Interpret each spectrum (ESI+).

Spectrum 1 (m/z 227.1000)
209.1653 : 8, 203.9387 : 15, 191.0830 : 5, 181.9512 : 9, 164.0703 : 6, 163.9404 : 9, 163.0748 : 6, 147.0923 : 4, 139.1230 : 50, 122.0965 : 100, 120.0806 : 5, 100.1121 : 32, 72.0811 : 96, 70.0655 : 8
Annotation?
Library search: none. Formula: undetermined. Low-mass fragments fit 100.1121 C6H14N+, 72.0811 C4H10N+, 70.0655 C4H8N+. Elutes at 1.3 min.

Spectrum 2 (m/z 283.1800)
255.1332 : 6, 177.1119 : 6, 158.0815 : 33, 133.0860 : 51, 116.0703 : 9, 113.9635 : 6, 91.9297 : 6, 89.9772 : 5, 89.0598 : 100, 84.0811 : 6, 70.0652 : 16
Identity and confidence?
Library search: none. Candidate ion formulas, none certain: C10H27N4O3S+ (score 0.23, explains 65%). Low-mass fragments fit 133.0860 C6H13O3+, 89.0598 C4H9O2+, 84.0811 C5H10N+, 70.0652 C4H8N+. Possible markers: 133.0860 (polyethylene glycol unit), 89.0598 (polyethylene glycol unit), 70.0652 (proline immonium). Elutes at 1.3 min.

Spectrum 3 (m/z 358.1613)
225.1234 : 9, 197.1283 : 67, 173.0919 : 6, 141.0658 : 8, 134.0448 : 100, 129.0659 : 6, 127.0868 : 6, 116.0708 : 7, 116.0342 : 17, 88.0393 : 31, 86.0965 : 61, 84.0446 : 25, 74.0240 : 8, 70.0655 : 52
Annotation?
Ion C15H24N3O7+, likely [M+H]+ of C15H23N3O7; structure open. Elutes at 1.3 min.
Fragment ions: 70.0655 C4H8N+ | 74.0240 C2H4NO2+ | 84.0446 C4H6NO+ | 86.0965 C5H12N+ | 88.0393 C3H6NO2+ | 116.0342 C4H6NO3+ | 116.0708 C5H10NO2+ | 127.0868 C6H11N2O+ | 129.0659 C5H9N2O2+ | 134.0448 C4H8NO4+ | 141.0658 C6H9N2O2+ | 173.0919 C7H13N2O3+ | 197.1283 C10H17N2O2+ | 225.1234 C11H17N2O3+

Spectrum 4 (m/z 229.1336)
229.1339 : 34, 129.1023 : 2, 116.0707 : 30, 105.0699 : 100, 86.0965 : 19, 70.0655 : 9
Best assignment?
Tentative composition C14H17N2O+. Elutes at 1.4 min.
Fragment ions: 70.0655 C4H8N+ | 86.0965 C5H12N+ | 105.0699 C8H9+ | 229.1339 C14H17N2O+ precursor

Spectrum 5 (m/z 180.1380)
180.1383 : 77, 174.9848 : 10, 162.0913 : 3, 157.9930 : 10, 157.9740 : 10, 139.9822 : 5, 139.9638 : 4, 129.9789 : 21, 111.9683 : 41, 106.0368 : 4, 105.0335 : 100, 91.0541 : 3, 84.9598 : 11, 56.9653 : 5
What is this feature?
Tentative composition C11H18NO+. The call may need more than this one scan. Much of the strong signal is not assigned to this ion. Elutes at 1.4 min.

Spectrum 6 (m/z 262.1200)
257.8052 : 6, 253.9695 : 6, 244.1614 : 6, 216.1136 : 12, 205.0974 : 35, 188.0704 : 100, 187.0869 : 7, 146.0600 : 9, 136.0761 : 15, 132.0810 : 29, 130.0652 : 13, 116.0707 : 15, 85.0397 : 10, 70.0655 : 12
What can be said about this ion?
[M+H]+ of C13H15N3O3; a weak lead is Glycyl-tryptophan, NCC(=O)NC(Cc1c[nH]c2ccccc12)C(=O)O or something close to it. Elutes at 1.4 min.
Structure candidates for C13H15N3O3 [M+H]+, most likely first: Glycyl-tryptophan, NCC(=O)NC(Cc1c[nH]c2ccccc12)C(=O)O 0.64 | something else 0.36
Fragment ions: 70.0655 C4H8N+ | 85.0397 C3H5N2O+ | 116.0707 C5H10NO2+ | 130.0652 C9H8N+ | 132.0810 C9H10N+ | 136.0761 C8H10NO+ | 146.0600 C9H8NO+ | 187.0869 C11H11N2O+ (loss of C2H5NO2) | 188.0704 C11H10NO2+ (loss of C2H6N2O) | 205.0974 C11H13N2O2+ (loss of C2H3NO) | 216.1136 C12H14N3O+ (loss of CH2O2)

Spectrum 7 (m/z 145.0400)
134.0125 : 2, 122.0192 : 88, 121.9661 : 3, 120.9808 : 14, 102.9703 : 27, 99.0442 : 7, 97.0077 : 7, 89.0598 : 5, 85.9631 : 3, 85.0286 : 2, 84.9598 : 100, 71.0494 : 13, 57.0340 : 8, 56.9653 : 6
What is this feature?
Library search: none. Formula: undetermined. Low-mass fragments fit 71.0494 C4H7O+, 57.0340 C3H5O+. Elutes at 1.5 min.

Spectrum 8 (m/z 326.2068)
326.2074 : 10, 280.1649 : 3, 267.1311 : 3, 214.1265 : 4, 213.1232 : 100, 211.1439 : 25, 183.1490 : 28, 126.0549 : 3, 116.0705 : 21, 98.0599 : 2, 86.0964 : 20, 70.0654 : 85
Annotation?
[M+H]+ of C16H27N3O4; a weak lead is Ile-Pro-Pro, CCC(C)C(N)C(=O)N1CCCC1C(=O)N1CCCC1C(=O)O or something close to it. Elutes at 1.6 min.
Structure candidates for C16H27N3O4 [M+H]+, most likely first: Ile-Pro-Pro, CCC(C)C(N)C(=O)N1CCCC1C(=O)N1CCCC1C(=O)O 0.34 | Leu-Pro-Pro, CC(C)CC(N)C(=O)N1CCCC1C(=O)N1CCCC1C(=O)O 0.13 | something else 0.53
Fragment ions: 70.0654 C4H8N+ | 86.0964 C5H12N+ | 116.0705 C5H10NO2+ | 183.1490 C10H19N2O+ | 211.1439 C11H19N2O2+ | 213.1232 C10H17N2O3+ | 326.2074 C16H28N3O4+ precursor

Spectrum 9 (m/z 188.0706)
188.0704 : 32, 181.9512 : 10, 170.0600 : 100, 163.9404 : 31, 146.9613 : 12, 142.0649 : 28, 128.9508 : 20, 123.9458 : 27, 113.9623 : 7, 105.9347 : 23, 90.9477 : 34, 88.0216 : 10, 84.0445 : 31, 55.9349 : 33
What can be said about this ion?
The ion is C11H10NO2+. Elutes at 1.6 min.

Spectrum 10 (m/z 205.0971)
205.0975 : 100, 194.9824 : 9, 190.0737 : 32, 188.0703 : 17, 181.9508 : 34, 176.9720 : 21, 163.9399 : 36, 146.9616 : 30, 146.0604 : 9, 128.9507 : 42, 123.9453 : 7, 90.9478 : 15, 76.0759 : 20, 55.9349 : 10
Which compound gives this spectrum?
Ion C11H13N2O2+, likely [M+H]+ of C11H12N2O2; structure open. Much of the strong signal is not assigned to this ion. Elutes at 1.6 min.

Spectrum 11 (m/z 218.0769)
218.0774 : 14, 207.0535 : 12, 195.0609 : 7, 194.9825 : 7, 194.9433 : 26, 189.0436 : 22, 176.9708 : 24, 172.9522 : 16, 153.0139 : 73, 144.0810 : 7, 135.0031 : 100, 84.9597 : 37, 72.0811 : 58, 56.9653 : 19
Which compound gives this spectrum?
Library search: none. Formula: undetermined. Elutes at 1.7 min.

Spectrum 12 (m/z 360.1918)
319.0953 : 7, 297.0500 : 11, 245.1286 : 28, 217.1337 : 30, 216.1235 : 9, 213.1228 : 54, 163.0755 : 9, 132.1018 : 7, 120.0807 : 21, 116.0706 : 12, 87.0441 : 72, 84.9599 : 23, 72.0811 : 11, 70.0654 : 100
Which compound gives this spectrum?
[M+H]+ of C19H25N3O4; a weak lead is Phe-Pro-Pro, NC(Cc1ccccc1)C(=O)N1CCCC1C(=O)N1CCCC1C(=O)O or something close to it. Class: Polypeptides. Elutes at 1.9 min.
Structure candidates for C19H25N3O4 [M+H]+, most likely first: Phe-Pro-Pro, NC(Cc1ccccc1)C(=O)N1CCCC1C(=O)N1CCCC1C(=O)O 0.66 | something else 0.34
Fragment ions: 70.0654 C4H8N+ | 72.0811 C4H10N+ | 87.0441 C4H7O2+ | 116.0706 C5H10NO2+ | 120.0807 C8H10N+ | 132.1018 C6H14NO2+ | 163.0755 C10H11O2+ | 213.1228 C10H17N2O3+ | 216.1235 C10H18NO4+ | 217.1337 C13H17N2O+ | 245.1286 C14H17N2O2+

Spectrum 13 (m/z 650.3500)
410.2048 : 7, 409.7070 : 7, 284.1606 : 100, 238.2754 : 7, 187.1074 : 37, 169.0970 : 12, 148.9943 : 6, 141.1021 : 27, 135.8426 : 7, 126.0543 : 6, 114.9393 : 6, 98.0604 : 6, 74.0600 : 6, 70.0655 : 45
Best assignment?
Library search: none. Formula: undetermined. Low-mass fragments fit 141.1021 C7H13N2O+, 98.0604 C5H8NO+, 74.0600 C3H8NO+, 70.0655 C4H8N+. Possible markers: 70.0655 (proline immonium). Elutes at 1.9 min.

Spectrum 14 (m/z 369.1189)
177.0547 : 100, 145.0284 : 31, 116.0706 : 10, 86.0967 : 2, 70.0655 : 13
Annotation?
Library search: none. Candidate ion formulas, none certain: C18H17N4O5+ (score 0.60, explains 95%). If right, neutral C18H16N4O5, [M+H]+. If C18H17N4O5+: main product ions: 177.0547 C10H9O3+, 145.0284 C9H5O2+, 116.0706 C5H10NO2+, 70.0655 C4H8N+. Elutes at 2.0 min.

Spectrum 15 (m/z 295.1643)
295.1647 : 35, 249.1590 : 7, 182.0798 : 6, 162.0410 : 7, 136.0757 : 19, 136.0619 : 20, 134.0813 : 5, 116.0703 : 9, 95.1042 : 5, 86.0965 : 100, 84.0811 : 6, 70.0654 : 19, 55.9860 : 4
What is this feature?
Tentative composition C15H23N2O4+. The call may need more than this one scan. Elutes at 2.0 min.
Fragment ions: 70.0654 C4H8N+ | 84.0811 C5H10N+ | 86.0965 C5H12N+ | 116.0703 C5H10NO2+ | 134.0813 C5H12NO3+ | 136.0757 C8H10NO+ | 249.1590 C14H21N2O2+ (loss of CH2O2) | 295.1647 C15H23N2O4+ precursor

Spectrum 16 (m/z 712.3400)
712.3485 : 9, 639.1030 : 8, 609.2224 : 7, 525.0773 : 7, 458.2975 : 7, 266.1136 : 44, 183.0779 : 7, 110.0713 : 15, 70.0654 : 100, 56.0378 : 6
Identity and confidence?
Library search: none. Formula: undetermined. Low-mass fragments fit 110.0713 C5H8N3+, 70.0654 C4H8N+. Possible markers: 70.0654 (proline immonium). Elutes at 2.0 min.

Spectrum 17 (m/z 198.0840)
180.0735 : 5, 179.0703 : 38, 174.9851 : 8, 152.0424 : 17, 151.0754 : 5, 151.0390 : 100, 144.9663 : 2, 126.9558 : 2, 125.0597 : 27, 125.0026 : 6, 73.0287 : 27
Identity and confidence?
Ion C10H13O4+, likely [M+H]+ of C10H12O4; structure open. What was isolated is the M+1 isotope of that ion. Elutes at 2.0 min.

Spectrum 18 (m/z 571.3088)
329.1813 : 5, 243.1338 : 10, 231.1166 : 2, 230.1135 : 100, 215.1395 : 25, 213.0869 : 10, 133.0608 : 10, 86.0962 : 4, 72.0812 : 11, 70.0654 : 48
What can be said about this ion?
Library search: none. Formula: undetermined. Low-mass fragments fit 72.0812 C4H10N+, 70.0654 C4H8N+. Possible markers: 70.0654 (proline immonium). Elutes at 2.0 min.

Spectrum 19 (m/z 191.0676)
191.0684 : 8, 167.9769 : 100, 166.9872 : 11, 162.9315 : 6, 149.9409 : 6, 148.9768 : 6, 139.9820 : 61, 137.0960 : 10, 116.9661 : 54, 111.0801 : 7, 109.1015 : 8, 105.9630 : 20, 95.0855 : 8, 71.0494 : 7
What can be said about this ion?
Tentative composition C9H12NaO3+. This ion alone may not settle the call. Much of the strong signal is not assigned to this ion. Elutes at 2.1 min.

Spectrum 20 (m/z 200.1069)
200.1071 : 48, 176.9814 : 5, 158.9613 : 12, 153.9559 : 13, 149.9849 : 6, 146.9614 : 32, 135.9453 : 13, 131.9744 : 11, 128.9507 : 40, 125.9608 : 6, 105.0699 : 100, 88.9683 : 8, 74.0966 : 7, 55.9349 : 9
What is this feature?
Tentative composition C13H14NO+. Elutes at 2.1 min.

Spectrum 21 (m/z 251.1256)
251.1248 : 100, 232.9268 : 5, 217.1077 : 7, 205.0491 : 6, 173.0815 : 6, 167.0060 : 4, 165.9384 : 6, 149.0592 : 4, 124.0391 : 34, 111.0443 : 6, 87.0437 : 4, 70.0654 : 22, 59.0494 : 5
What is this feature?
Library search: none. Formula: undetermined. Low-mass fragments fit 111.0443 C6H7O2+, 87.0437 C4H7O2+, 70.0654 C4H8N+, 59.0494 C3H7O+. Possible markers: 70.0654 (proline immonium). Elutes at 2.1 min.

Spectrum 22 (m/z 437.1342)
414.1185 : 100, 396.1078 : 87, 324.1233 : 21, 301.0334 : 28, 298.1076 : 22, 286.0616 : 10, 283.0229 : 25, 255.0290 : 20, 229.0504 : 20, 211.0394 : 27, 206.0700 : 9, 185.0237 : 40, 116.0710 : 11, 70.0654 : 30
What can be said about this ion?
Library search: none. Formula: undetermined. Low-mass fragments fit 116.0710 C5H10NO2+, 70.0654 C4H8N+. Possible markers: 70.0654 (proline immonium). Elutes at 2.1 min.

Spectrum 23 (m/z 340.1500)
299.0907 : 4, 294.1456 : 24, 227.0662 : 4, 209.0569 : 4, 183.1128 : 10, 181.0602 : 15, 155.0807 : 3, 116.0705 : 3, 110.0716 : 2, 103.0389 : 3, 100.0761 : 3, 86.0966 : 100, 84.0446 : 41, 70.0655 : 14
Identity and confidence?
Tentative composition C15H22N3O6+. Elutes at 2.2 min.
Fragment ions: 70.0655 C4H8N+ | 84.0446 C4H6NO+ | 86.0966 C5H12N+ | 181.0602 C8H9N2O3+ | 183.1128 C9H15N2O2+ | 294.1456 C14H20N3O4+ (loss of CH2O2)

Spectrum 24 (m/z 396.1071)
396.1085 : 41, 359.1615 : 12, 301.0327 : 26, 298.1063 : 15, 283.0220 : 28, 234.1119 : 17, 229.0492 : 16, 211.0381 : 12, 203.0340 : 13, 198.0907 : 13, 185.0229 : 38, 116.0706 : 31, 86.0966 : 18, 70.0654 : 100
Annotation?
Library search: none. Formula: undetermined. Low-mass fragments fit 116.0706 C5H10NO2+, 86.0966 C5H12N+, 70.0654 C4H8N+. Possible markers: 86.0966 (leucine or isoleucine immonium), 70.0654 (proline immonium). Elutes at 2.2 min.

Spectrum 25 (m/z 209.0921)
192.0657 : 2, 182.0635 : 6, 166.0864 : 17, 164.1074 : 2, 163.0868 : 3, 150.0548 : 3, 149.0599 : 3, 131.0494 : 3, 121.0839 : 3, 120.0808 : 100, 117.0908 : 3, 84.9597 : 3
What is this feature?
Likely N-carbamoylphenylalanine, NC(=O)NC(Cc1ccccc1)C(=O)O (C10H12N2O3, [M+H]+). Elutes at 2.2 min.
Structure candidates for C10H12N2O3 [M+H]+, most likely first: N-carbamoylphenylalanine, NC(=O)NC(Cc1ccccc1)C(=O)O 0.74 | something else 0.26
Fragment ions: 120.0808 C8H10N+ phenylalanine immonium | 166.0864 C9H12NO2+ (loss of HNCO)

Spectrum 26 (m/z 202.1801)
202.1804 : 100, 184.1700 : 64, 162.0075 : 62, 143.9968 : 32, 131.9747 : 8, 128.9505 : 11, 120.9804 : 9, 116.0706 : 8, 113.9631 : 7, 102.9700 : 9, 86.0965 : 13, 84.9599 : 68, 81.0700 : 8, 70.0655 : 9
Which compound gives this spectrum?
The ion is C11H24NO2+. Elutes at 2.3 min.

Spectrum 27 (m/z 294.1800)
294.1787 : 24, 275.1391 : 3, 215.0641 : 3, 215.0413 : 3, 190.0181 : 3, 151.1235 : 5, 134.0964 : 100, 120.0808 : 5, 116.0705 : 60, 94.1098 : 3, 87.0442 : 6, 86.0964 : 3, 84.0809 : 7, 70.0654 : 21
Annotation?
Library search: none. Formula: undetermined. Low-mass fragments fit 134.0964 C9H12N+, 120.0808 C8H10N+, 116.0705 C5H10NO2+, 87.0442 C4H7O2+, 84.0809 C5H10N+, 70.0654 C4H8N+. Possible markers: 70.0654 (proline immonium). Elutes at 2.4 min.

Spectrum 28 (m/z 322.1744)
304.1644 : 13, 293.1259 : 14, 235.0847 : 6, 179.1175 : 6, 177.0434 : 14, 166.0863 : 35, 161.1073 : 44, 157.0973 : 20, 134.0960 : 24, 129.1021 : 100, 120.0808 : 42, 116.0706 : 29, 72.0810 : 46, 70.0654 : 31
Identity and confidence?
[M+H]+ of C16H23N3O4; a weak lead is Val-Gly-Phe, CC(C)C(N)C(=O)NCC(=O)NC(Cc1ccccc1)C(=O)O or something close to it. Elutes at 2.5 min.
Structure candidates for C16H23N3O4 [M+H]+, most likely first: Val-Gly-Phe, CC(C)C(N)C(=O)NCC(=O)NC(Cc1ccccc1)C(=O)O 0.63 | something else 0.37
Fragment ions: 70.0654 C4H8N+ | 72.0810 C4H10N+ | 116.0706 C5H10NO2+ | 120.0808 C8H10N+ | 129.1021 C6H13N2O+ | 134.0960 C9H12N+ | 157.0973 C7H13N2O2+ | 161.1073 C10H13N2+ | 166.0863 C9H12NO2+ | 179.1175 C10H15N2O+ | 304.1644 C16H22N3O3+ (loss of H2O)

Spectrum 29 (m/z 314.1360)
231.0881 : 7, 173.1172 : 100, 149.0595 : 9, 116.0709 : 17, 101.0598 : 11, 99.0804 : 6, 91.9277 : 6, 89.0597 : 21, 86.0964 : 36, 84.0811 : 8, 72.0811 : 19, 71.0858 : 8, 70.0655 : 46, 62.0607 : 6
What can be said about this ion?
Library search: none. Candidate ion formulas, none certain: C11H25NO7P+ (score 0.36, explains 90%). Mass differences fit C2H8NO4P to 173.1172. Low-mass fragments fit 173.1172 C9H17O3+, 116.0709 C5H10NO2+, 101.0598 C5H9O2+, 99.0804 C6H11O+, 89.0597 C4H9O2+, 86.0964 C5H12N+, 84.0811 C5H10N+, 72.0811 C4H10N+, 71.0858 C5H11+, 70.0655 C4H8N+, 62.0607 C2H8NO+. Possible markers: 89.0597 (polyethylene glycol unit), 86.0964 (leucine or isoleucine immonium), 70.0655 (proline immonium). Elutes at 2.5 min.

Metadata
Species: Homo sapiens
Instrument: Q Exactive
Preparation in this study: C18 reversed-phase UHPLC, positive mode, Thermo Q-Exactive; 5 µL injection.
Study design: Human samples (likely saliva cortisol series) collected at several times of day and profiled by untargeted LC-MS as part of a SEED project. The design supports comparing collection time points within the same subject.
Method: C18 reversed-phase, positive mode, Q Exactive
Time: 12:00
Data set: SEED - - part 1 Jan 2018
Tags: SEED, Human
